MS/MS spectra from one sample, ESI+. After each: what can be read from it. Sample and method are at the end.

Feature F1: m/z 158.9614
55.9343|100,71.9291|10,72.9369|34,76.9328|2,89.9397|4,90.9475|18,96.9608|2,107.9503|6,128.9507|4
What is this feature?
Likely inorganic or metal-containing ion. Retention 63 s.

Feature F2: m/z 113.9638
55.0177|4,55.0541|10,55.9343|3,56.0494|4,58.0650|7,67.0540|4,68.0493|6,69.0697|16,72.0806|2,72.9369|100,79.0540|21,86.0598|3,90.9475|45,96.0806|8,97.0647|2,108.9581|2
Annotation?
Reads as iron adduct ion (FeC2H4NO+). Retention 59 s.

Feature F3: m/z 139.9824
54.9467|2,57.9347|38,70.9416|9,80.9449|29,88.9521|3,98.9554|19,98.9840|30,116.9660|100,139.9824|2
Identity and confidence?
Likely inorganic or metal-containing ion. Retention 64 s.

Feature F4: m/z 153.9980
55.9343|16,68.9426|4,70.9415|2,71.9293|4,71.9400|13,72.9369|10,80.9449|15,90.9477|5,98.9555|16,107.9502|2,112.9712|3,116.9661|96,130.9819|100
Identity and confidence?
Likely inorganic or metal-containing ion. Retention 65 s.

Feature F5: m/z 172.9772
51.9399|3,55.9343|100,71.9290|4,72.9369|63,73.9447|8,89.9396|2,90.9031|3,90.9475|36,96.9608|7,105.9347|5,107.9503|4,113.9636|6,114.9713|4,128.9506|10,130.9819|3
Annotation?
Likely inorganic or metal-containing ion. Retention 64 s.

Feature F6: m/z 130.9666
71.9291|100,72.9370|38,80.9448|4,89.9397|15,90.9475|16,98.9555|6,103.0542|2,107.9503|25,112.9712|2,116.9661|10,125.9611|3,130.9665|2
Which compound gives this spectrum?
Likely inorganic or metal-containing ion. Retention 64 s.

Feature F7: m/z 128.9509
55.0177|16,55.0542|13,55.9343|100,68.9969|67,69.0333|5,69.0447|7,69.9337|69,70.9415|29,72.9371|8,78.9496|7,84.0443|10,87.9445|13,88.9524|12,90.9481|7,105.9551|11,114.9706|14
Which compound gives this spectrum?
Likely inorganic or metal-containing ion. Retention 64 s.

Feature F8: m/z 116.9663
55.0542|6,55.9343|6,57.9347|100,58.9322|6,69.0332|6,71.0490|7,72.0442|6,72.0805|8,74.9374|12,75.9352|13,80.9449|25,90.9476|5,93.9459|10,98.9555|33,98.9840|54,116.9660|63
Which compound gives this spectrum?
Likely inorganic or metal-containing ion. Retention 65 s.

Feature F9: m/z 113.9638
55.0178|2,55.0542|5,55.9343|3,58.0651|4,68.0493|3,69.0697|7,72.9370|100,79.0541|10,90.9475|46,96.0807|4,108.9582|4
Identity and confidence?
Reads as iron adduct ion (FeC2H4NO+). Retention 63 s.

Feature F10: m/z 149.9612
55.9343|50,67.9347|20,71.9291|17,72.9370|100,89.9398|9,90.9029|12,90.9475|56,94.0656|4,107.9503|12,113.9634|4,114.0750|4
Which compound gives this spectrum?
Likely inorganic or metal-containing ion. Retention 65 s.

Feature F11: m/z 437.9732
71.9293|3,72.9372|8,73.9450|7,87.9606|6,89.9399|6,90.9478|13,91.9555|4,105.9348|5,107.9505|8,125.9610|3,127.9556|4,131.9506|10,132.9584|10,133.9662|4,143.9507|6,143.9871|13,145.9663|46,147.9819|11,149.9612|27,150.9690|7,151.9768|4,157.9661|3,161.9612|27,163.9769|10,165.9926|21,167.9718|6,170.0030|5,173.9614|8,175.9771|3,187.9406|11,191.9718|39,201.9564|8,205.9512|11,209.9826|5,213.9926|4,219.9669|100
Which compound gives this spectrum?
Likely inorganic or metal-containing ion. Retention 61 s.

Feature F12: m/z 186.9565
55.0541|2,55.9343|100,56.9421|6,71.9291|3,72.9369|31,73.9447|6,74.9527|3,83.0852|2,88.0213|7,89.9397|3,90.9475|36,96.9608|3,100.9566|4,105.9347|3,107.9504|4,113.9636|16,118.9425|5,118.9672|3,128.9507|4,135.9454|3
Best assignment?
Likely inorganic or metal-containing ion. Retention 64 s.

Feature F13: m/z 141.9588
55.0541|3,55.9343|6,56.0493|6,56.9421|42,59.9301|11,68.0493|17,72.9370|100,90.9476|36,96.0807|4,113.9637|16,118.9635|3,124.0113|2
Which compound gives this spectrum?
Likely inorganic or metal-containing ion. Retention 58 s.

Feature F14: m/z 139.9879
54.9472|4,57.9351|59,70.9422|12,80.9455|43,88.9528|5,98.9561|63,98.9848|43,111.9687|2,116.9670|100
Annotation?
Likely inorganic or metal-containing ion. Retention 64 s.

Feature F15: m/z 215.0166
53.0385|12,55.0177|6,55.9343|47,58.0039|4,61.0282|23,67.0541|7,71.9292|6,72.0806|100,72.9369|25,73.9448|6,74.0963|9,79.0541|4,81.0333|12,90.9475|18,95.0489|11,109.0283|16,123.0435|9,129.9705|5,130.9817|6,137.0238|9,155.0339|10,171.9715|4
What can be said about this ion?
Fragments with one fitting formula: 109.0283 C6H5O2+, 81.0333 C5H5O+, 61.0282 C2H5O2+, 55.0177 C3H3O+, 53.0385 C4H5+. Retention 63 s.

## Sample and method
Organism: Piper
Mass spectrometer: Orbitrap ID-X
Preparation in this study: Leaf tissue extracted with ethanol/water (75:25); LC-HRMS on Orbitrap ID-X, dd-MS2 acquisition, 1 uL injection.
Material: leaf
Extract: ethanol/water 75:25
Method: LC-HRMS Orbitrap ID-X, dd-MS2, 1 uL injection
Project: Piper Plants LC-HRMS Screening
Repository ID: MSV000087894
